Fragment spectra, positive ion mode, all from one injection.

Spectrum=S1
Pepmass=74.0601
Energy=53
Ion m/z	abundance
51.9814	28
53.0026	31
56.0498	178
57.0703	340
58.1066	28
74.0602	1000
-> Ion C3H8NO+, likely [M+H]+ of C3H7NO; structure open. The spectrum may be mixed. Elutes at 94 s.

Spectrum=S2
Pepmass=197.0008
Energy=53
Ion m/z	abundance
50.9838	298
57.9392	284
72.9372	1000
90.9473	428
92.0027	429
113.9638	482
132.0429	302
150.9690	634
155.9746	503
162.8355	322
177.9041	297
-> Reads as inorganic or metal-containing ion. Elutes at 78 s.

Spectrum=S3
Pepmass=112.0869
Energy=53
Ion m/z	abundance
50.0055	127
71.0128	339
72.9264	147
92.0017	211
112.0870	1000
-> Composition C5H10N3+; not identified further. Another ion of the same compound would help confirm this. Elutes at 81 s.

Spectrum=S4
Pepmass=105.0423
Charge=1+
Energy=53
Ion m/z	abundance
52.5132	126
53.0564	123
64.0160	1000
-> Composition C4H6N2Na+; not identified further. Another ion of the same compound would help confirm this. Elutes at 96 s.
Fragment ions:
- 64.0160 = C2H3NNa+ loss of C2H3N

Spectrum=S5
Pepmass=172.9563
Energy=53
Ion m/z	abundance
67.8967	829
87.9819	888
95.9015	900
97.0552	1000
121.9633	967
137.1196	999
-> Reads as inorganic or metal-containing ion. Elutes at 97 s.

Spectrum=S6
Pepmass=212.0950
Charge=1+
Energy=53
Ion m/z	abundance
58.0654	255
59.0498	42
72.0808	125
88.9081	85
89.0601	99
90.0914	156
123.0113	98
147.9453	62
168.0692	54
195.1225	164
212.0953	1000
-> Best ion formula, uncertain: C7H18NO4S+. This spectrum alone may not be enough to confirm it. Elutes at 75 s.
Fragment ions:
- 58.0654 = C3H8N+
- 59.0498 = C3H7O+
- 72.0808 = C4H10N+
- 89.0601 = C4H9O2+
- 90.0914 = C4H12NO+
- 123.0113 = C3H7O3S+ loss of C4H11NO
- 168.0692 = C5H14NO3S+ loss of C2H4O
- 212.0953 = precursor
Possible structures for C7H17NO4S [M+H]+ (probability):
- C[N+](C)(CCO)CCCS(=O)(=O)[O-] (30%)
- not listed (70%)

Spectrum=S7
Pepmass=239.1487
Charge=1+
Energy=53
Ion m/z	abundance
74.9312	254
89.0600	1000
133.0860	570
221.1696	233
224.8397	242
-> Ion C10H23O6+, likely [M+H]+ of C10H22O6; structure open. Elutes at 65 s.
Fragment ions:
- 89.0600 = C4H9O2+
- 133.0860 = C6H13O3+
Possible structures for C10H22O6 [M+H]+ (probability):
- pentaethylene glycol, OCCOCCOCCOCCOCCO (36%)
- not listed (64%)

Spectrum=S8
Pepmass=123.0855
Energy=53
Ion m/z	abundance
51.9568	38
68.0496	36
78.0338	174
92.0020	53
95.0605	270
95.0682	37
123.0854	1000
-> No annotation. The spectrum may be mixed. Elutes at 78 s.

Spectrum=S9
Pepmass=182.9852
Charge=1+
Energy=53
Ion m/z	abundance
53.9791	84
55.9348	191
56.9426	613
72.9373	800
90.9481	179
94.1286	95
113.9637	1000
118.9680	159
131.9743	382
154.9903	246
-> Reads as inorganic or metal-containing ion. Elutes at 90 s.

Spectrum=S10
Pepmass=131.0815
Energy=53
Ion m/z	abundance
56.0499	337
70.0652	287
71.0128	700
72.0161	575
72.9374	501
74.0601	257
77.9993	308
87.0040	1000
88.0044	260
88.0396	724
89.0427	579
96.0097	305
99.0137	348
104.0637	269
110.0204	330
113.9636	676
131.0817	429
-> Composition C5H11N2O2+; not identified further. Another ion of the same compound would help confirm this. Much of the strong signal is not assigned to this ion. The spectrum may be mixed. Elutes at 81 s.

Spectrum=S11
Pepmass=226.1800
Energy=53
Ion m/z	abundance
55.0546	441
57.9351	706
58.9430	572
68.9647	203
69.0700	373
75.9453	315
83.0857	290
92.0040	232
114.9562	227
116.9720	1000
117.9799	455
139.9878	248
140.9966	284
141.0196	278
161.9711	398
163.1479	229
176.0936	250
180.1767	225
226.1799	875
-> Best ion formula, uncertain: C13H24NO2+. This scan alone may not settle the call. Much of the strong signal is not assigned to this ion. Elutes at 77 s.

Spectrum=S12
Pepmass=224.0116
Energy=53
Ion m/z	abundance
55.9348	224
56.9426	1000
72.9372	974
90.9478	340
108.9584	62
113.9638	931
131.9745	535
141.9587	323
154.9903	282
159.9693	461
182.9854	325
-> Reads as inorganic or metal-containing ion. Elutes at 97 s.

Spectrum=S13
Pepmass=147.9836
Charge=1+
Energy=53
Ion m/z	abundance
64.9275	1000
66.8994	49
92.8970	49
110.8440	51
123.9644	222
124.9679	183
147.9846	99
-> Reads as inorganic or metal-containing ion. Elutes at 81 s.

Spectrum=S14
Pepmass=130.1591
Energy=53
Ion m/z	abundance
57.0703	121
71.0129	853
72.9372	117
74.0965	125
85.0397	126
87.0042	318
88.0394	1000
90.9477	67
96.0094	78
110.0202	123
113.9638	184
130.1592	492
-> Composition C8H20N+; not identified further. Much of the strong signal is not assigned to this ion. The spectrum may be mixed. Elutes at 91 s.

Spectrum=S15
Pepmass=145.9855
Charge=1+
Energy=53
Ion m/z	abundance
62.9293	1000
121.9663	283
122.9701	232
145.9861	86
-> Reads as inorganic or metal-containing ion. Elutes at 97 s.

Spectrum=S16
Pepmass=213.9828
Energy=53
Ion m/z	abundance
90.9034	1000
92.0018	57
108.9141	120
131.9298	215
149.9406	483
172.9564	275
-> Reads as inorganic or metal-containing ion. Elutes at 100 s.

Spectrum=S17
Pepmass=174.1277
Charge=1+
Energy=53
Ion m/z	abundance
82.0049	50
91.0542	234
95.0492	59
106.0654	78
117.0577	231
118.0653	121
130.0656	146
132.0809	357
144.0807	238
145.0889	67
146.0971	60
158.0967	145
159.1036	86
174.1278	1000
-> Likely 2,2,4-Trimethyl-1,2-dihydroquinoline, CC1=CC(C)(C)Nc2ccccc21 (C12H15N, [M+H]+). Likely class: Quinolines and derivatives. Elutes at 74 s.
Fragment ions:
- 91.0542 = C7H7+ loss of C5H9N
- 106.0654 = C7H8N+ loss of C5H8
- 117.0577 = C8H7N+•
- 118.0653 = C8H8N+ loss of C4H8
- 130.0656 = C9H8N+ loss of C3H8
- 132.0809 = C9H10N+ loss of C3H6
- 144.0807 = C10H10N+ loss of C2H6
- 145.0889 = C10H11N+•
- 146.0971 = C10H12N+ loss of C2H4
- 158.0967 = C11H12N+ loss of CH4
- 159.1036 = C11H13N+•
- 174.1278 = precursor
Possible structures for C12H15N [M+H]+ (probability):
- 2,2,4-Trimethyl-1,2-dihydroquinoline, CC1=CC(C)(C)Nc2ccccc21 (84%)
- not listed (16%)

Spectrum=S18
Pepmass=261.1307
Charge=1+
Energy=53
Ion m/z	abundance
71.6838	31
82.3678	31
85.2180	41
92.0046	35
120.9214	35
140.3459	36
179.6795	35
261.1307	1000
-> Best ion formula, uncertain: C10H22NaO6+. Another ion of the same compound would help confirm this. Elutes at 87 s.

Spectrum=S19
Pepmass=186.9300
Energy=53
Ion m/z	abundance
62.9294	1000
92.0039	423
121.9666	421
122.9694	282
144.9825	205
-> Reads as inorganic or metal-containing ion. Elutes at 77 s.

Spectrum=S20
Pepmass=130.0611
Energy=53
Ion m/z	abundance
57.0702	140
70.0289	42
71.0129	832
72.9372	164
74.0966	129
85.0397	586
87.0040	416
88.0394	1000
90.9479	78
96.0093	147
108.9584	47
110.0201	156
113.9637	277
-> Best ion formula, uncertain: C4H8N3O2+. This spectrum alone may not be enough to confirm it. The spectrum may be mixed. Elutes at 65 s.
Fragment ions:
- 70.0289 = C3H4NO+ loss of CH4N2O
- 71.0129 = C3H3O2+ loss of CH5N3
- 85.0397 = C3H5N2O+ loss of CH3NO
- 88.0394 = C3H6NO2+ loss of CH2N2

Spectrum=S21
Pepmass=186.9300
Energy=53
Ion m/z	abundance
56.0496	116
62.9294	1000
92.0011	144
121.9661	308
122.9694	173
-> Reads as inorganic or metal-containing ion. Elutes at 100 s.

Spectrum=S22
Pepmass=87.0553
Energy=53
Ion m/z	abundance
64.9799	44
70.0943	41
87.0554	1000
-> Best ion formula, uncertain: C3H7N2O+. May be an in-source fragment. Elutes at 78 s.

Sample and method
Mass spectrometer: Thermo Q Exactive Orbitrap
Run type: blank
Dataset: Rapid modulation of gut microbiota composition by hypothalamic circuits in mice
